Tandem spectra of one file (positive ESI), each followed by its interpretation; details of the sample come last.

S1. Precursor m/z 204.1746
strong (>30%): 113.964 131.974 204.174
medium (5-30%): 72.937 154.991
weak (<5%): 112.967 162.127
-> Tentative composition C14H22N+. This ion alone may not settle the call. Much of the strong signal is not assigned to this ion. Eluted at 390 s.

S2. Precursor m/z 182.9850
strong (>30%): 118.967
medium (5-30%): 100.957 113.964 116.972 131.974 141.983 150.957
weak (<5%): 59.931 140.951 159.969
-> Reads as inorganic or metal-containing ion. Eluted at 376 s.

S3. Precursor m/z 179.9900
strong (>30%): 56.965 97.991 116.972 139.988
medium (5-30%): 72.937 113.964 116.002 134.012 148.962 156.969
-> Reads as inorganic or metal-containing ion. Eluted at 400 s.

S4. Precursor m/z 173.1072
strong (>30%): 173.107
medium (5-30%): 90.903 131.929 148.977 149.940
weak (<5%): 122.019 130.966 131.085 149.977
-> Reads as inorganic or metal-containing ion. This scan alone may not settle the call. Eluted at 383 s.

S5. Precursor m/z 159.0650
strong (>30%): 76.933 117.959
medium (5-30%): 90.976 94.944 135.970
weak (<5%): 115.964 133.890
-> Reads as inorganic or metal-containing ion. Eluted at 389 s.

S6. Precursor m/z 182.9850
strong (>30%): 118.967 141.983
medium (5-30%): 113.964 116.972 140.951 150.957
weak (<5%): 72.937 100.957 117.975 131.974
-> Reads as inorganic or metal-containing ion. Eluted at 388 s.

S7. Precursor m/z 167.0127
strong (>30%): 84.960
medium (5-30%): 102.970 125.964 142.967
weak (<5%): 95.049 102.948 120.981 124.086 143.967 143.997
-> Reads as inorganic or metal-containing ion. Eluted at 386 s.

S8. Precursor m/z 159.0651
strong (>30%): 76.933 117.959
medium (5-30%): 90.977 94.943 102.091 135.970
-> Reads as inorganic or metal-containing ion. Eluted at 377 s.

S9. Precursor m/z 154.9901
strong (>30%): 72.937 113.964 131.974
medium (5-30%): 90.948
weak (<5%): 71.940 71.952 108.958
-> Reads as inorganic or metal-containing ion. Eluted at 389 s.

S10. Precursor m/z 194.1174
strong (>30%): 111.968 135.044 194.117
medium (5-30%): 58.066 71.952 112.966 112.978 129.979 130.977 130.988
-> Likely formula C11H16NO2 ([M]+, ion C11H16NO2+). Eluted at 383 s.

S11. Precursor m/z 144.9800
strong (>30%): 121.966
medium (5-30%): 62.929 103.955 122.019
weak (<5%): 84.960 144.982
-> Reads as inorganic or metal-containing ion. Eluted at 391 s.

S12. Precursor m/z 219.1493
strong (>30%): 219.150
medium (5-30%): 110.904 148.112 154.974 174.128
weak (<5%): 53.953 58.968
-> Likely formula C13H18N2O ([M+H]+, ion C13H19N2O+). Eluted at 390 s.
Peak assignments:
m/z 148.112 C10H14N+ (loss of C3H5NO)
m/z 174.128 C12H16N+ (loss of CH3NO)
m/z 219.150 C13H19N2O+ (precursor)
Candidates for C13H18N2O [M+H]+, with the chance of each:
2-amino-N-(5,6,7,8-tetrahydronaphthalen-1-yl)propanamide, CC(N)C(=O)Nc1cccc2c1CCCC2, p=11%
none of these, p=89%

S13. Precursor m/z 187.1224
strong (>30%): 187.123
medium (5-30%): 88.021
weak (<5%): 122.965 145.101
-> Tentative composition C12H15N2+. This scan alone may not settle the call. Eluted at 375 s.

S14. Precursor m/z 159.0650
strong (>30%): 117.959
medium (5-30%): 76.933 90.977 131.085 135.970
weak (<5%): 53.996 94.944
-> Reads as inorganic or metal-containing ion. Eluted at 400 s.

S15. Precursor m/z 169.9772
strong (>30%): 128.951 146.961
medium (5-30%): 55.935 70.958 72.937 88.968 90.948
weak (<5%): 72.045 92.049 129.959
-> Reads as inorganic or metal-containing ion. Eluted at 378 s.

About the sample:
Source: Rattus
Instrument: Q Exactive
Preparation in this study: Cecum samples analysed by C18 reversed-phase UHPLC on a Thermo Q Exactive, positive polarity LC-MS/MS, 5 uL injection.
Material: cecum
Method: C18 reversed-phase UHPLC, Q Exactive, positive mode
Project: SEED - Rat Cecum
